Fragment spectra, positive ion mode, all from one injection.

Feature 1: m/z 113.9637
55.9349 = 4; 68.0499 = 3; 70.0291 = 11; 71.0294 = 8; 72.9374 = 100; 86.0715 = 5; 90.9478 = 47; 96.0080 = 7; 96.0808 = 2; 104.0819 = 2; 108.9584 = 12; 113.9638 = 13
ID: Reads as iron adduct ion (FeC2H4NO+). Estimated probability 0.97. Observed at 0.6 min.

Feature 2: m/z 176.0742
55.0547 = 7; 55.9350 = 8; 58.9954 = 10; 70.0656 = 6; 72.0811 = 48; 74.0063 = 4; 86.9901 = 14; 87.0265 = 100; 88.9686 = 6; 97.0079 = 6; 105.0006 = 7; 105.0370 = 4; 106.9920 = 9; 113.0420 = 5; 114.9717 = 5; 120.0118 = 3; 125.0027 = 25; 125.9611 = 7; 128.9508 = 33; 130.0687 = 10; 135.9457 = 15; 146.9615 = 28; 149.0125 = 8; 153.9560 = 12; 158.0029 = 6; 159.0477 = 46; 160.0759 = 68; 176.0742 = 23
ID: C7H14NO2S+; most likely C7H13NO2S as [M+H]+. No structure assigned. Estimated probability 0.90. Observed at 0.6 min.
Possible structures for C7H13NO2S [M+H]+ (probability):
  0.30 5,6-dimethylthiomorpholine-3-carboxylic acid, CC1NC(C(=O)O)CSC1C
  0.11 2-propan-2-yl-1,3-thiazolidine-4-carboxylic acid, CC(C)C1NC(C(=O)O)CS1
  0.09 2-propyl-1,3-thiazolidine-4-carboxylic acid, CCCC1NC(C(=O)O)CS1
  0.50 something else
Assigned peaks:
  176.0742 = C7H14NO2S+ (precursor)
  159.0477 = C7H11O2S+ loss of NH3
  130.0687 = C6H12NS+ loss of CH2O2
  113.0420 = C6H9S+ loss of CH5NO2
  105.0006 = C3H5O2S+ loss of C4H9N
  88.9686 = C2HO2S+ loss of C5H13N
  87.0265 = C4H7S+ loss of C3H7NO2
  86.9901 = C3H3OS+ loss of C4H11NO
  74.0063 = C2H4NS+ loss of C5H10O2
  72.0811 = C4H10N+ loss of C3H4O2S
  70.0656 = C4H8N+ loss of C3H6O2S
  58.9954 = C2H3S+ loss of C5H11NO2
  55.0547 = C4H7+ loss of C3H7NO2S

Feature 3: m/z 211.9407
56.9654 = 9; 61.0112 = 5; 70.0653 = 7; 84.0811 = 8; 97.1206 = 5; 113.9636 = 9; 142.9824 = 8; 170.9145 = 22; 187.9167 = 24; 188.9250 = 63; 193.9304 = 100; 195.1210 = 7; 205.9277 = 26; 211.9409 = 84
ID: Likely inorganic or metal-containing ion. Estimated probability 0.80. Observed at 0.7 min.

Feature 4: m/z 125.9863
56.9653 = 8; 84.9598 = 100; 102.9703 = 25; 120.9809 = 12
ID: Reads as calcium adduct ion (CaC3H4NO2+). Estimated probability 0.65. Observed at 0.6 min.

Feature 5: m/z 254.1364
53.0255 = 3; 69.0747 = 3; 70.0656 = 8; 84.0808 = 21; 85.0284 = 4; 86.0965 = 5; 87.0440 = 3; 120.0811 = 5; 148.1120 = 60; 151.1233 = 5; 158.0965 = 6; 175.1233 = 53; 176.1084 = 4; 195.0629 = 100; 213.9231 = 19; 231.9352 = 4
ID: Tentative composition C11H21NNaO4+. Estimated probability 0.62. Observed at 0.6 min.
Assigned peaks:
  195.0629 = C8H12NaO4+ loss of C3H9N
  158.0965 = C11H12N+ loss of H9NaO4
  148.1120 = C10H14N+ loss of CH7NaO4
  120.0811 = C8H10N+ loss of C3H11NaO4
  86.0965 = C5H12N+ loss of C6H9NaO4
  84.0808 = C5H10N+ loss of C6H11NaO4
  70.0656 = C4H8N+ loss of C7H13NaO4

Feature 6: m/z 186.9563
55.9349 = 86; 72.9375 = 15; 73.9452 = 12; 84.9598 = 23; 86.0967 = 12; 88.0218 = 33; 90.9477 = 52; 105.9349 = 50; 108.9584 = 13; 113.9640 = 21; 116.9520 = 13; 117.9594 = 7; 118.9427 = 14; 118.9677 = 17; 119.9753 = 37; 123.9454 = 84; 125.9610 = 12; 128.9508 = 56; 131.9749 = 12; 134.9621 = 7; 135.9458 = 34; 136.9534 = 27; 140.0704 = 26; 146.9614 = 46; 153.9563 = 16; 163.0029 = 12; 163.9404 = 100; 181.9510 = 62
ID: Likely inorganic or metal-containing ion. Estimated probability 0.80. Observed at 0.7 min.

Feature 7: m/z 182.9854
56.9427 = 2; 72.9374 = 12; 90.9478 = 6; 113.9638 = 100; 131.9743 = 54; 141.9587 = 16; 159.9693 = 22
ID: Likely inorganic or metal-containing ion. Estimated probability 0.80. Observed at 0.6 min.

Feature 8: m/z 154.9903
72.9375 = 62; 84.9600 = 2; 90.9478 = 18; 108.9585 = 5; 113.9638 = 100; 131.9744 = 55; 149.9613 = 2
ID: Likely inorganic or metal-containing ion. Estimated probability 0.80. Observed at 0.7 min.

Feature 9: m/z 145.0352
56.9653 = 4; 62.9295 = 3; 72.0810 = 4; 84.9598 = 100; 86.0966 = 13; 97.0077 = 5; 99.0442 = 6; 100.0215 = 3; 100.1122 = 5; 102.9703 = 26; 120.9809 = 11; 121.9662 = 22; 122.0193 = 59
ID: Low-mass fragments fit 99.0442 C5H7O2+. Observed at 0.7 min.

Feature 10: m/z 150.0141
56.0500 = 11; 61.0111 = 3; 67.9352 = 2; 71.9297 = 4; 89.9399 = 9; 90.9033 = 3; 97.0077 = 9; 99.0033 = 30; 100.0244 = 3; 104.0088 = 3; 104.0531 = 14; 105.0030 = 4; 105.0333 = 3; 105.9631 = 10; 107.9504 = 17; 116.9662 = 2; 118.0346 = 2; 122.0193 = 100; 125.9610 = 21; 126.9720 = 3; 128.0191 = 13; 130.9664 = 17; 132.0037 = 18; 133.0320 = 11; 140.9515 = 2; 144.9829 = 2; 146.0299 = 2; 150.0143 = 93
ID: Mass differences fit H2O to 132.0037, CO to 122.0193. Observed at 0.7 min.

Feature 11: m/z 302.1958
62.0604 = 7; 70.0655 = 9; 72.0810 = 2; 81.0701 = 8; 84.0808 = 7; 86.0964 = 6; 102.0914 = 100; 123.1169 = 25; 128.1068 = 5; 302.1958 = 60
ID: Tentatively CC1(C)CC(OC(=O)CCC(=O)O)CC(C)(C)N1CCO (C15H27NO5, [M+H]+). Estimated probability 0.63. Observed at 0.6 min.
Possible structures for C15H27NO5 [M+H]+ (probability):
  0.63 CC1(C)CC(OC(=O)CCC(=O)O)CC(C)(C)N1CCO
  0.05 CC1(C)CC(O)CC(C)(C)N1CCOC(=O)CCC(=O)O
  0.04 CCON1C(C)(C)CC(OC(=O)CCC(=O)O)CC1(C)C
  0.03 CC(O)N1C(C)(C)CC(OC(=O)CCC(=O)O)CC1(C)C
  0.25 something else
Assigned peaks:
  302.1958 = C15H28NO5+ (precursor)
  128.1068 = C7H14NO+ loss of C8H14O4
  123.1169 = C9H15+ loss of C6H13NO5
  102.0914 = C5H12NO+
  86.0964 = C5H12N+
  84.0808 = C5H10N+
  81.0701 = C6H9+
  70.0655 = C4H8N+
  62.0604 = C2H8NO+

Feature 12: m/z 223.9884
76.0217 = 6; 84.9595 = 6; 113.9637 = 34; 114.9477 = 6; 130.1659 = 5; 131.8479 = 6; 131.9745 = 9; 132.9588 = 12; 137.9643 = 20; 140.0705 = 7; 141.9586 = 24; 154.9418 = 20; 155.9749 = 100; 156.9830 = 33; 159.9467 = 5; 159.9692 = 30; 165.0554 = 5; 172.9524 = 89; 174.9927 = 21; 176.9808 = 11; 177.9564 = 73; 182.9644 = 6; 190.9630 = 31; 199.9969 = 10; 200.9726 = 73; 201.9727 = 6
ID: Likely inorganic or metal-containing ion. Estimated probability 0.80. Observed at 0.7 min.

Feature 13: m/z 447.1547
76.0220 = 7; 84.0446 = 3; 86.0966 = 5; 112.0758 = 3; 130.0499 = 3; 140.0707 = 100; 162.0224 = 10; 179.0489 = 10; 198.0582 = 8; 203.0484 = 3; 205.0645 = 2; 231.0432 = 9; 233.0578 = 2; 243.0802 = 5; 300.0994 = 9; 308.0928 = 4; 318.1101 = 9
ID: C17H27N4O8S+; most likely C17H26N4O8S as [M+H]+. No structure assigned. Estimated probability 0.74. Observed at 0.7 min.
Assigned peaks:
  243.0802 = C10H15N2O3S+
  198.0582 = C9H12NO2S+
  162.0224 = C5H8NO3S+
  140.0707 = C7H10NO2+
  86.0966 = C5H12N+
  76.0220 = C2H6NS+

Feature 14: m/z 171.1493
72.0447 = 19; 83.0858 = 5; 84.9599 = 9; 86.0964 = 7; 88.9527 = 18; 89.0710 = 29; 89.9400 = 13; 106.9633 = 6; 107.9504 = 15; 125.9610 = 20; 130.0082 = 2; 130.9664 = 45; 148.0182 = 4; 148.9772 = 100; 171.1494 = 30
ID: Tentative composition C9H19N2O+. Much of the strong signal is not assigned to this ion. Observed at 0.6 min.

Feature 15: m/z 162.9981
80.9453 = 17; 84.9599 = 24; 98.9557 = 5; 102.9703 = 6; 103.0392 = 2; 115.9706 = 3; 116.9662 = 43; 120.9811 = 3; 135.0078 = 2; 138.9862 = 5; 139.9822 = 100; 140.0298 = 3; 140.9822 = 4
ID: Likely inorganic or metal-containing ion. A better scan would help confirm this. Estimated probability 0.78. Observed at 0.7 min.

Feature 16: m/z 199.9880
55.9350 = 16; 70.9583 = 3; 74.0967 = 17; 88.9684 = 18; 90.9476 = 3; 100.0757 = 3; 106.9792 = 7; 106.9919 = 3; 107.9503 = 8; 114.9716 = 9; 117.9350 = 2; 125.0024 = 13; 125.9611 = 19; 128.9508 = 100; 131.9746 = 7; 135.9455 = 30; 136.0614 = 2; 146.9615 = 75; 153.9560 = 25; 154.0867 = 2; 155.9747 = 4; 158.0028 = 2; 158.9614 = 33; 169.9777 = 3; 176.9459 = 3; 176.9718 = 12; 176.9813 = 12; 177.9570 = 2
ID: Likely inorganic or metal-containing ion. Estimated probability 0.80. Observed at 0.6 min.

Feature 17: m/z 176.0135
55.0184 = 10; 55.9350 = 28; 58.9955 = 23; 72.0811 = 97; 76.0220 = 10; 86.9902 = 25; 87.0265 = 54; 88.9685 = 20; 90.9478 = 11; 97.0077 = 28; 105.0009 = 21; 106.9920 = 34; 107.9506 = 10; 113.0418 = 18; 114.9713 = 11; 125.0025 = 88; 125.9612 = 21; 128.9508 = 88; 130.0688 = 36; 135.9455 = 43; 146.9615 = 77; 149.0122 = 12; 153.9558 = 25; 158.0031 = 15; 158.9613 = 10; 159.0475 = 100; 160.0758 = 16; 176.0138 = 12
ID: Reads as iron adduct ion (FeC5H12O3+). A better scan would help confirm this. Estimated probability 0.95. Observed at 0.7 min.

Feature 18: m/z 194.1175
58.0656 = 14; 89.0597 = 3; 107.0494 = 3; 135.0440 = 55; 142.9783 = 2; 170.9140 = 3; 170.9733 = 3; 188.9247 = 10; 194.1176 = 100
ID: Tentatively (4-carboxyphenyl)methyl-trimethylazanium, C[N+](C)(C)Cc1ccc(C(=O)O)cc1 (C11H16NO2, [M]+). Estimated probability 0.55. Observed at 0.6 min.
Possible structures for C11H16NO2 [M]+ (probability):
  0.55 (4-carboxyphenyl)methyl-trimethylazanium, C[N+](C)(C)Cc1ccc(C(=O)O)cc1
  0.06 (3-carboxyphenyl)methyl-trimethylazanium, C[N+](C)(C)Cc1cccc(C(=O)O)c1
  0.39 something else
Assigned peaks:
  194.1176 = C11H16NO2+ (precursor)
  135.0440 = C8H7O2+ loss of C3H9N
  107.0494 = C7H7O+ loss of C4H9NO
  58.0656 = C3H8N+ loss of C8H8O2

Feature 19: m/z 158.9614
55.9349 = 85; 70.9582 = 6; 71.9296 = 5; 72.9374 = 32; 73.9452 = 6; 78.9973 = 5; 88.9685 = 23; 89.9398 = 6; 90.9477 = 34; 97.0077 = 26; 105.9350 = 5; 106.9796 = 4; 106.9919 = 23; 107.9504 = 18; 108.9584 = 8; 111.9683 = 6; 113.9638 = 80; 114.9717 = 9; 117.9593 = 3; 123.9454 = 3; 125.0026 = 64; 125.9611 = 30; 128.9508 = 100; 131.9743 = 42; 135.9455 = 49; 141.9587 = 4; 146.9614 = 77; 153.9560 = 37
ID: Likely inorganic or metal-containing ion. Estimated probability 0.80. Observed at 0.7 min.
